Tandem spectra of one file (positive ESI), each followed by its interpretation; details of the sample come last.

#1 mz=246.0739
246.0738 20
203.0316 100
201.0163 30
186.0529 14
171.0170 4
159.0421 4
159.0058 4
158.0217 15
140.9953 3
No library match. No formula scored well. Losses from the precursor: C2H7N to 201.0163, C2H4O2 to 186.0529. Retention time: 0.4 min.

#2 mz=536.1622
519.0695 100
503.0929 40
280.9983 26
Likely siloxane background ion. A better scan would help confirm this. (p = 0.93). Retention time: 0.1 min.

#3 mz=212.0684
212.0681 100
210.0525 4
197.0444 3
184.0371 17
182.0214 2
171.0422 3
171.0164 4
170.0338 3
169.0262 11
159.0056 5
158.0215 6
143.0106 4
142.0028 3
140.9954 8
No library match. No formula scored well. Losses from the precursor: C2H4 to 184.0371. Retention time: 0.4 min.

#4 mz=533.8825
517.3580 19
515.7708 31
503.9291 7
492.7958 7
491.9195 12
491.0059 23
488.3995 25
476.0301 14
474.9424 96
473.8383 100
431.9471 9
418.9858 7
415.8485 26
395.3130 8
Likely inorganic or metal-containing ion. A better scan would help confirm this. (p = 0.78). Retention time: 0.5 min.

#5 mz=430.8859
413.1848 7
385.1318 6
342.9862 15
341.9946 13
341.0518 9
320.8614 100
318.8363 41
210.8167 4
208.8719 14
Likely inorganic or metal-containing ion. A better scan would help confirm this. (p = 0.78). Retention time: 0.1 min.

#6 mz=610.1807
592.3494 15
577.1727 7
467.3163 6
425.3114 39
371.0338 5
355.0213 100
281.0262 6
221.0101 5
Likely siloxane background ion. A better scan would help confirm this. (p = 0.93). Retention time: 0.2 min.

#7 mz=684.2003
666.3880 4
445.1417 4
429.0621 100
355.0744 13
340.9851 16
Likely siloxane background ion. A better scan would help confirm this. (p = 0.93). Retention time: 0.7 min.

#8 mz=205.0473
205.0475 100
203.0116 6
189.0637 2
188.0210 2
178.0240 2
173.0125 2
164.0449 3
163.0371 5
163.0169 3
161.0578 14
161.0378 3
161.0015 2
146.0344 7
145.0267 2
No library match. No formula scored well. Losses from the precursor: NH3 to 188.0210, C2H2O to 163.0371, CO2 to 161.0578, C2H4O2 to 145.0267. Retention time: 0.5 min.

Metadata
Organism or sample type: Mus musculus
Acquired on: LTQ Orbitrap Velos
Preparation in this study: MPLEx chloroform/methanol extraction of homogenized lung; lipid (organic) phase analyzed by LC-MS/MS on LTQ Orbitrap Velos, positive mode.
Sample metadata: time: 4 days; material: lung; method: lipidomics LC-MS/MS positive mode, LTQ Orbitrap Velos
Dataset: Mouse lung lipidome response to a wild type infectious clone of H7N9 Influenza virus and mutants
